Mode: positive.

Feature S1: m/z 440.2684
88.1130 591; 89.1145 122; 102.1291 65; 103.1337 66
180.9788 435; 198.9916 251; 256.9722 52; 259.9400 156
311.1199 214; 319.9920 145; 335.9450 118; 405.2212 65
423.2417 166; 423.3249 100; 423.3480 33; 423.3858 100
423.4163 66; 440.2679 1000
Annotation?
Mass differences fit NH3 to 423.2417. Tentative composition C20H42NO7S+. RT = 841 s

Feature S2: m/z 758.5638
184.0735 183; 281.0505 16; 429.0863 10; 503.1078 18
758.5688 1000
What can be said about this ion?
Probably PC 34:2, C42H80NO8P, as [M+H]+. A better scan would help confirm this. Estimated probability 0.71. RT = 845 s

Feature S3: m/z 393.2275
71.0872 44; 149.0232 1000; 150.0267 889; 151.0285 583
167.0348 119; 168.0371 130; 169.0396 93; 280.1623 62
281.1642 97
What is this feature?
Tentative composition C22H33O6+. The call may need more than this one scan. RT = 854 s

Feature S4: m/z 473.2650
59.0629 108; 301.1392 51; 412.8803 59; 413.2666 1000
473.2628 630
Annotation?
Formula candidates: C26H37N2O6+ 0.08. RT = 910 s

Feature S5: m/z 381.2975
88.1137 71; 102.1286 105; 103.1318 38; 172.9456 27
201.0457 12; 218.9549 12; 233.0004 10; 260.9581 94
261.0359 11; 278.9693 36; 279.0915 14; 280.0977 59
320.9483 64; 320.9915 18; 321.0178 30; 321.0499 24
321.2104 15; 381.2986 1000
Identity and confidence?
Small ions: 102.1286 C6H16N+. RT = 932 s

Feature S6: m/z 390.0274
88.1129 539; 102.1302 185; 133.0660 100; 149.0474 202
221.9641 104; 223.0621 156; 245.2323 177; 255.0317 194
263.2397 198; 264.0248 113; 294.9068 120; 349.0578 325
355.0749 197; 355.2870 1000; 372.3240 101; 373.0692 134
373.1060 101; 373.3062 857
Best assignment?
Small ions: 88.1129 C5H14N+. RT = 974 s

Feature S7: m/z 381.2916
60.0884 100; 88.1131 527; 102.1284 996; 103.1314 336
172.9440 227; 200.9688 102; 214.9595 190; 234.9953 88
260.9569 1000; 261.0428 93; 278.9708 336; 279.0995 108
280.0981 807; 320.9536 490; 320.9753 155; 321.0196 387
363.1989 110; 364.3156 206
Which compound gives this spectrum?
Small ions: 102.1284 C6H16N+, 88.1131 C5H14N+. RT = 1021 s

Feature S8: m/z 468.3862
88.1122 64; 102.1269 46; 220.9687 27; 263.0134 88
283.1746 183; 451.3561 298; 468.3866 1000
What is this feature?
Small ions: 102.1269 C6H16N+, 88.1122 C5H14N+. RT = 1058 s

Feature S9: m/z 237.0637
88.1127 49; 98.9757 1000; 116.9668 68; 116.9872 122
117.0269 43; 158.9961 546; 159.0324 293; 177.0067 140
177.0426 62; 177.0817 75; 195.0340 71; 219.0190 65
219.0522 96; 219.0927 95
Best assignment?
Formula candidates: C8H14ClN2O4+ 0.10. RT = 1089 s

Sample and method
Source: Rattus norvegicus
Treatment: caloric restriction 40%
Material: plasma
Time: 52 weeks of diet
Feeding state: Fast
Method: reversed phase LC-QTOF
Genotype: high capacity runner
Study: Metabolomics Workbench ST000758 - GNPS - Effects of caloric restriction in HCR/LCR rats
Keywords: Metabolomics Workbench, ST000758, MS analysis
